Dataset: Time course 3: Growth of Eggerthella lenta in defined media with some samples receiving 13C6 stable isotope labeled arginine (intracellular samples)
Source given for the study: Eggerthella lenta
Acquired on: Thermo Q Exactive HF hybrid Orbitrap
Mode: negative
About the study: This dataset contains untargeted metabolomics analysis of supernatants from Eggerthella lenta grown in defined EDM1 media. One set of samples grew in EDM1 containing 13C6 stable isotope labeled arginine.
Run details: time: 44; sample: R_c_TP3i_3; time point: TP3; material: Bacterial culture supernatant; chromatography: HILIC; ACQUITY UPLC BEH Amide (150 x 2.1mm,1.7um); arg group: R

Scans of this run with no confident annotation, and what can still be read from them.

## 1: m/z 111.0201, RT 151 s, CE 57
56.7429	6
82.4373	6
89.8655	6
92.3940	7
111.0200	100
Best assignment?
Ion formula probably C4H3N2O2-. A better scan would help confirm this.

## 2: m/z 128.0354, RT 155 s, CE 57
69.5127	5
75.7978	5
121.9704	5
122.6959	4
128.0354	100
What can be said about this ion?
The ion is C5H6NO3-. A better scan would help confirm this.

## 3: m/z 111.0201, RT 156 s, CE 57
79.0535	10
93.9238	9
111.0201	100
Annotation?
Ion formula probably C4H3N2O2-. A better scan would help confirm this.

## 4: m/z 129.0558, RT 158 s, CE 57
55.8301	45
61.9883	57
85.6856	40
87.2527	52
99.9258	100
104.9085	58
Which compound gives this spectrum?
The ion is C6H9O3-. A better scan would help confirm this. Some main peaks are unassigned, so the spectrum may be mixed. The spectrum may be mixed.

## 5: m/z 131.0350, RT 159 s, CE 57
69.0347	9	C4H5O- (CH2O3 lost)
85.0658	6
87.0451	100	C4H7O2- (CO2 lost)
113.0253	5	C5H5O3- (H2O lost)
131.0349	14	precursor
Identity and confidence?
Tentatively Glutaric acid, O=C(O)CCCC(=O)O (C5H8O4, [M-H]-).
Possible structures for C5H8O4 [M-H]- (probability): Glutaric acid, O=C(O)CCCC(=O)O: 0.65 | Methylsuccinic acid, CC(CC(=O)O)C(=O)O: 0.04 | 2-hydroxy-2-methyl-3-oxobutanoic acid, CC(=O)C(C)(O)C(=O)O: 0.03 | not listed: 0.28

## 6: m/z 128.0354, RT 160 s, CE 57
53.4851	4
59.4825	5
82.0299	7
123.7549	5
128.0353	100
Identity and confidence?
The ion is C5H6NO3-. A better scan would help confirm this.

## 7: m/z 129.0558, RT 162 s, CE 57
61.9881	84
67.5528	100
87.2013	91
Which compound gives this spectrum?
The ion is C6H9O3-. A better scan would help confirm this. Some main peaks are unassigned, so the spectrum may be mixed.

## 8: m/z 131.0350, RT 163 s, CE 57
73.1991	15
85.0662	18
87.0453	100	C4H7O2- (CO2 lost)
131.0348	17	precursor
What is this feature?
Ion C5H7O4-, likely [M-H]- of C5H8O4; structure open.
Possible structures for C5H8O4 [M-H]- (probability): 2-hydroxy-2-methyl-3-oxobutanoic acid, CC(=O)C(C)(O)C(=O)O: 0.07 | 5-hydroxy-3-oxopentanoic acid, O=C(O)CC(=O)CCO: 0.06 | Glutaric acid, O=C(O)CCCC(=O)O: 0.05 | not listed: 0.82
